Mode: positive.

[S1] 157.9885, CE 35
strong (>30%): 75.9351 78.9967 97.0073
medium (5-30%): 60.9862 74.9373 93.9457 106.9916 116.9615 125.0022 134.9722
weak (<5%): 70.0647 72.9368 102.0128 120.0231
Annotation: Likely inorganic or metal-containing ion. A better scan would help confirm this. Confidence 0.78. The spectrum may be mixed. Eluted at 13.5 min.

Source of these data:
Species: Homo sapiens
MS platform: Thermo Orbitrap Fusion Lumos Tribrid
This injection: clinical group: leukemia, short-term responder to CD19 CAR T therapy; material: bone marrow serum; treatment: CD19 CAR T cell therapy; method: reversed-phase positive; time: day 28 after CAR T infusion; outcome: Short term responders
Project: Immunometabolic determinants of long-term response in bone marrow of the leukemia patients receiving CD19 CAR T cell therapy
